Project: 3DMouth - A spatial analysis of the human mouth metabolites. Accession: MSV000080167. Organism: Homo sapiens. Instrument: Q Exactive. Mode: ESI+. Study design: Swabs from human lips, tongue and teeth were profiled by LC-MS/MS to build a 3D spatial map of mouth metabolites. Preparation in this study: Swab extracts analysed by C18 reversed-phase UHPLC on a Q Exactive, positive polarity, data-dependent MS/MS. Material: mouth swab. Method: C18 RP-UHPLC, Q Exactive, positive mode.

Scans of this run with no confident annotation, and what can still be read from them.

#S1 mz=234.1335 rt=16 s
**over 50%** 155.070 / 173.081 / 217.107 [C10H17O5+ (NH3 lost)]
**20 to 50%** 111.046
**5 to 20%** 83.051 / 84.961 / 101.060 [C5H9O2+] / 128.072 / 129.056 / 163.029 / 174.087 / 179.109 / 199.099 / 211.930 / 214.089 / 218.111
**up to 5%** 89.061 [C4H9O2+] / 156.075
Interpretation: Ion C10H20NO5+, likely [M+NH4]+ of C10H16O5; structure open. Class: Carboxylic acids and derivatives. A better scan would help confirm this.
Structure candidates for C10H16O5 [M+NH4]+, most likely first: 0.25 Lactone G (AA-DEG), O=C1CCCCC(=O)OCCOCCO1; 0.03 1,2,7-trioxacyclotridecane-8,13-dione, O=C1CCCCC(=O)OOCCCCO1; 0.72 not listed

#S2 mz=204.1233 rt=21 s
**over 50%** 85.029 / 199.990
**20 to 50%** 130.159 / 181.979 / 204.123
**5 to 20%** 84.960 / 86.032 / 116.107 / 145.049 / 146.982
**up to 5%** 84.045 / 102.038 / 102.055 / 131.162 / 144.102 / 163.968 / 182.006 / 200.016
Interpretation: Composition C9H18NO4+; not identified further. A better scan would help confirm this.

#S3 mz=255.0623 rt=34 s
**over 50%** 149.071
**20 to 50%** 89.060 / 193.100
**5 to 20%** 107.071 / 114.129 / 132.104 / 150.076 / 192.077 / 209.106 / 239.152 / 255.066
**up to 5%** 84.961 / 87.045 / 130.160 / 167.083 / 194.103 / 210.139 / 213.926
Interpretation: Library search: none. Formula: undetermined. By mass alone: 107.071 C4H11O3+, 89.060 C4H9O2+. Commonly read as 89.060 (polyethylene glycol unit), though other structures fit.

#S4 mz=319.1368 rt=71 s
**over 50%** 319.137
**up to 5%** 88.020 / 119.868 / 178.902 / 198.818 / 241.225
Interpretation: Tentative composition C12H24NaO8+. A better scan would help confirm this.

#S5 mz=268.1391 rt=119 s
**over 50%** 89.060 [C4H9O2+] / 103.076 [C5H11O2+] / 133.086 / 167.081 / 195.123 [C8H19O5+ (C2H3NO2 lost)]
**20 to 50%** 83.086 [C6H11+] / 149.071 / 223.118 [C9H19O6+ (CH3NO lost)] / 253.164
**5 to 20%** 87.045 [C4H7O2+] / 100.077 / 117.055 [C5H9O3+] / 147.101 [C7H15O3+] / 150.075 / 168.085 / 169.097 / 177.115 / 196.129
Interpretation: Ion C10H22NO7+, likely [M+NH4]+ of C10H18O7; structure open. Class: Carboxylic acids and derivatives.

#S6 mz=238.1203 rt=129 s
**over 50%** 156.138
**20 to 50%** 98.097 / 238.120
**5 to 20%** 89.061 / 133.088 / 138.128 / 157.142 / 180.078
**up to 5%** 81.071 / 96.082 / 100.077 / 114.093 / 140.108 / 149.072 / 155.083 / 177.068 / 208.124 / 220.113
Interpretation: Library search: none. Ranked ion formulas (unconfirmed): C9H21NO4P+ (score 0.82, explains 64%). Assuming C9H21NO4P+: main product ions: 180.078 C6H15NO3P+, 156.138 C9H18NO+, 138.128 C9H16N+, 98.097 C6H12N+, 81.071 C6H9+.

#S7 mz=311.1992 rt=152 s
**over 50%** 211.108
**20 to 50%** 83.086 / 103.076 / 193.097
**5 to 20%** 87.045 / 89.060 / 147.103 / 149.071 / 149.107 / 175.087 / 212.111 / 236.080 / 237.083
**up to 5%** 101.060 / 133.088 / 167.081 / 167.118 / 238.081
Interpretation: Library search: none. Formula: undetermined. By mass alone: 149.107 C9H13N2+, 103.076 C5H11O2+, 89.060 C4H9O2+, 87.045 C4H7O2+, 83.086 C6H11+.

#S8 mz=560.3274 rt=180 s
**over 50%** 89.060 [C4H9O2+] / 155.070 / 173.081
**20 to 50%** 133.086 / 217.107 [C10H17O5+] / 261.133 [C12H21O6+]
**5 to 20%** 111.044 [C6H7O2+] / 129.055 [C6H9O3+] / 156.074 / 174.084 / 177.112 [C8H17O4+] / 305.159 [C14H25O7+] / 415.253 [C18H39O10+] / 525.290 [C24H45O12+ (H2O + NH3 lost)]
**up to 5%** 101.060 [C5H9O2+] / 103.076 [C5H11O2+] / 262.136 / 349.185
Interpretation: Tentatively O=C(O)CCCCC(=O)OCCOCCOCCOCCOCCOCCOCCOCCOCCO or a related isomer (C24H46O13, [M+NH4]+).
Structure candidates for C24H46O13 [M+NH4]+, most likely first: 0.41 O=C(O)CCCCC(=O)OCCOCCOCCOCCOCCOCCOCCOCCOCCO; 0.59 not listed

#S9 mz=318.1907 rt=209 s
**over 50%** 301.164 [C15H25O6+ (NH3 lost)]
**20 to 50%** 111.044 [C6H7O2+] / 149.096 [C10H13O+] / 173.081 / 302.168
**5 to 20%** 89.024 [C3H5O3+] / 121.101 [C9H13+] / 150.099 / 151.112 [C10H15O+] / 155.070 / 175.087 / 177.091 / 195.102 / 217.107 [C10H17O5+] / 221.117 [C13H17O3+ (C2H11NO3 lost)] / 239.127 [C13H19O4+ (C2H9NO2 lost)] / 283.154 [C15H23O5+ (H2O + NH3 lost)] / 318.186
Interpretation: Tentative composition C15H28NO6+.

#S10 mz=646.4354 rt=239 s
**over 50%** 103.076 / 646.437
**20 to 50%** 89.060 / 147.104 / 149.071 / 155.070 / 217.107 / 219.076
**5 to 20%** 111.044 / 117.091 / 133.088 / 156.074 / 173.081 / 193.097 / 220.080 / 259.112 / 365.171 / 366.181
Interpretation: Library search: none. Formula: undetermined. By mass alone: 111.044 C6H7O2+, 103.076 C5H11O2+, 89.060 C4H9O2+. Commonly read as 89.060 (polyethylene glycol unit), though other structures fit.

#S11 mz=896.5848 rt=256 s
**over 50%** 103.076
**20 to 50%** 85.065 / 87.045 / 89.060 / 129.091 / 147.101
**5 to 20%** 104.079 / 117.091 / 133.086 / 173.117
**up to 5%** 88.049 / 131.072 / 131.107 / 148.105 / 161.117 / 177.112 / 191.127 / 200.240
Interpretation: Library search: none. Formula: undetermined. By mass alone: 103.076 C5H11O2+, 89.060 C4H9O2+, 87.045 C4H7O2+, 85.065 C5H9O+. Commonly read as 89.060 (polyethylene glycol unit), though other structures fit.

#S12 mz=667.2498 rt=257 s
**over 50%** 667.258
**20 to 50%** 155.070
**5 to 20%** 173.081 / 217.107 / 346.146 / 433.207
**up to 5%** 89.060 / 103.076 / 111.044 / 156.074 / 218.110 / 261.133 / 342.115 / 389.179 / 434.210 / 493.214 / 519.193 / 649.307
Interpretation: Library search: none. Ranked ion formulas (unconfirmed): C34H39N2O12+ (score 0.08, explains 87%). By mass alone: 103.076 C5H11O2+, 89.060 C4H9O2+.

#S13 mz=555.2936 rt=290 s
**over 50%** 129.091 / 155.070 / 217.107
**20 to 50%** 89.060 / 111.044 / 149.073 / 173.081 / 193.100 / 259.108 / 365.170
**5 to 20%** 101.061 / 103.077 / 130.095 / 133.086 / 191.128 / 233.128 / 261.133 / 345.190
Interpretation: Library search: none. Formula: undetermined. By mass alone: 89.060 C4H9O2+. Commonly read as 89.060 (polyethylene glycol unit), though other structures fit.

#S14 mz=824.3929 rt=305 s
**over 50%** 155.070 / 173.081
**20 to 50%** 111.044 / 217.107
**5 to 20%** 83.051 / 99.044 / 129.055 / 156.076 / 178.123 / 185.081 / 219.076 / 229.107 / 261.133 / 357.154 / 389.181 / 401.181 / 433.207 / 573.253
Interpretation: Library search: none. Formula: undetermined. By mass alone: 111.044 C6H7O2+, 99.044 C5H7O2+.

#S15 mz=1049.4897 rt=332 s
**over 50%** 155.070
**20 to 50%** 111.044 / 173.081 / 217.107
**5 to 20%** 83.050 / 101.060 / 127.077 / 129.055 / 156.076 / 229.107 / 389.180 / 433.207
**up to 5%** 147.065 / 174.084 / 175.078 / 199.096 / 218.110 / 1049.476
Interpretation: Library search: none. Formula: undetermined. By mass alone: 101.060 C5H9O2+, 83.050 C5H7O+.
